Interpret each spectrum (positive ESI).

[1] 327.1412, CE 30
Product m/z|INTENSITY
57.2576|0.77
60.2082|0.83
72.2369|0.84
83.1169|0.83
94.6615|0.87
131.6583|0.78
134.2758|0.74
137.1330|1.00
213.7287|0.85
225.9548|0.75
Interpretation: Ion formula probably C14H24NaO7+. Another ion of the same compound would help confirm this. Much of the strong signal is not assigned to this ion. The spectrum may be mixed. Retention time: 183 s.

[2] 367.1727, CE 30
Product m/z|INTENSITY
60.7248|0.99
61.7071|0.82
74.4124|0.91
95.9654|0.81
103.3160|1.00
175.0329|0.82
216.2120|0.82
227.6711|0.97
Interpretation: Composition C17H28NaO7+; not identified further. Another ion of the same compound would help confirm this. Much of the strong signal is not assigned to this ion. The spectrum may be mixed. Retention time: 180 s.

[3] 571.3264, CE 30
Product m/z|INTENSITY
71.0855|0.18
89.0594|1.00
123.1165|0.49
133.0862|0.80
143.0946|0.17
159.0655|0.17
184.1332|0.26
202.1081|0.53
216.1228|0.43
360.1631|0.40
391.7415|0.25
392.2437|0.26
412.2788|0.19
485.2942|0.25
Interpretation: Fragments with one fitting formula: 123.1165 C9H15+, 89.0594 C4H9O2+, 71.0855 C5H11+. The spectrum may be mixed. Retention time: 178 s.

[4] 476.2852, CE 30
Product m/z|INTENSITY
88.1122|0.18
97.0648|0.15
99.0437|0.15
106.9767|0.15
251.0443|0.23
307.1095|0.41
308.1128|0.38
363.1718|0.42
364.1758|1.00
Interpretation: Fragments with one fitting formula: 99.0437 C5H7O2+, 97.0648 C6H9O+, 88.1122 C5H14N+. The spectrum may be mixed. Retention time: 181 s.

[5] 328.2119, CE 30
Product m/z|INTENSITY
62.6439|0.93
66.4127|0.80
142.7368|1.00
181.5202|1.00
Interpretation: Ion formula probably C17H30NO5+. Another ion of the same compound would help confirm this. Much of the strong signal is not assigned to this ion. The spectrum may be mixed. Retention time: 182 s.

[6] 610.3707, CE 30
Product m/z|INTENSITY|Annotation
184.0732|1.00|C5H15NO4P+
Interpretation: Likely the lipid PC 21:1;O2 (C29H56NO10P, [M+H]+). Retention time: 177 s.

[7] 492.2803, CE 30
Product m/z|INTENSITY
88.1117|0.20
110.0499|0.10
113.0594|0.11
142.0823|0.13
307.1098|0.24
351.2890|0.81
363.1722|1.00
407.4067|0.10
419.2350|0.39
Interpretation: Fragments with one fitting formula: 113.0594 C6H9O2+, 88.1117 C5H14N+. The spectrum may be mixed. Retention time: 178 s.

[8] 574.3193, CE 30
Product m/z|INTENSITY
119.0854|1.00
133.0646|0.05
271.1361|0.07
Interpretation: Formula candidates: C32H48NO6S+ (score 0.89, explains 92%). If C32H48NO6S+: assigned ions: 271.1361 C14H23O3S+, 133.0646 C9H9O+, 119.0854 C9H11+. Retention time: 182 s.

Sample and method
MS platform: Thermo Orbitrap ID-X Tribrid
Method: positive mode lipidomics, C18
Run type: pooled QC
Sample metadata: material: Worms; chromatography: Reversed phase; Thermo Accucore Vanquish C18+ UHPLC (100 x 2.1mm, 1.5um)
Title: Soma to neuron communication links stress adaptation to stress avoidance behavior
